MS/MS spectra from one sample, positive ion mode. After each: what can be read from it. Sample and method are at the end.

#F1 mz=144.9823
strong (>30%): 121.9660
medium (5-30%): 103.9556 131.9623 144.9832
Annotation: Likely iron adduct ion: FeC3H7NO2+. A better scan would help confirm this. Observed at 842 s.

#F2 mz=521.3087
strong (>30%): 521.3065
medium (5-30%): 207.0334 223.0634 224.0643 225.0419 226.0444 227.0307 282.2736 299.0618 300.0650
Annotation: Likely siloxane background ion. A better scan would help confirm this. Observed at 842 s.

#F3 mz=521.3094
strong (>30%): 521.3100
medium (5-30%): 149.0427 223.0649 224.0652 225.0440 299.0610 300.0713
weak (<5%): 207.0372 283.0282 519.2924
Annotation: Likely siloxane background ion. A better scan would help confirm this. Observed at 844 s.

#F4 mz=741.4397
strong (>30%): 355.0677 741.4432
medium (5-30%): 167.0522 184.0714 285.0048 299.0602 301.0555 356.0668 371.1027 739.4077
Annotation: Likely siloxane background ion. A better scan would help confirm this. Observed at 848 s.

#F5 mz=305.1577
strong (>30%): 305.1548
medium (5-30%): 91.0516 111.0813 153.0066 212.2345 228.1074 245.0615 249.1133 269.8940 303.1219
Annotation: Small ions: 111.0813 C7H11O+. Observed at 849 s.

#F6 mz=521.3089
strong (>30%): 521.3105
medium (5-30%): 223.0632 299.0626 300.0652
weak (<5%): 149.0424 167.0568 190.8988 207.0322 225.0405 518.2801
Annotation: Likely siloxane background ion. A better scan would help confirm this. Observed at 866 s.

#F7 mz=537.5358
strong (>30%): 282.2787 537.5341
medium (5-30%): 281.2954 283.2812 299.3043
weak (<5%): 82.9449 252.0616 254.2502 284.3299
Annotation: Tentatively N-[2-(hexadecanoylamino)ethyl]hexadecanamide, CCCCCCCCCCCCCCCC(=O)NCCNC(=O)CCCCCCCCCCCCCCC or a related isomer (C34H68N2O2, [M+H]+). Likely class: Fatty Acyls. Observed at 869 s.
Assigned peaks: 537.5341 C34H69N2O2+ precursor; 299.3043 C18H39N2O+; 282.2787 C18H36NO+; 281.2954 C18H37N2+
Chance of each structure for C34H68N2O2 [M+H]+: N-[2-(hexadecanoylamino)ethyl]hexadecanamide, CCCCCCCCCCCCCCCC(=O)NCCNC(=O)CCCCCCCCCCCCCCC (0.69); something else (0.31)

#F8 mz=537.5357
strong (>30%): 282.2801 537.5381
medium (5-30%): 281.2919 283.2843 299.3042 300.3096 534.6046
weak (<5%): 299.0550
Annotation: C34H69N2O2+; most likely C34H68N2O2 as [M+H]+. No structure assigned. A better scan would help confirm this. Observed at 870 s.
Assigned peaks: 537.5381 C34H69N2O2+ precursor; 299.3042 C18H39N2O+; 282.2801 C18H36NO+
Chance of each structure for C34H68N2O2 [M+H]+: N-[2-(hexadecanoylamino)ethyl]hexadecanamide, CCCCCCCCCCCCCCCC(=O)NCCNC(=O)CCCCCCCCCCCCCCC (0.23); 2-hexyl-N-[2-(2-hexyldecanoylamino)ethyl]decanamide, CCCCCCCCC(CCCCCC)C(=O)NCCNC(=O)C(CCCCCC)CCCCCCCC (0.04); something else (0.73)

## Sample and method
MS platform: maXis 4G
Study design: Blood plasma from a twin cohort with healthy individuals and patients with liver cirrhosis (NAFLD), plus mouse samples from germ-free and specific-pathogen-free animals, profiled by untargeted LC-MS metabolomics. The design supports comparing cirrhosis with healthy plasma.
Run type: blank
Project: Nobel twin study blood plasma
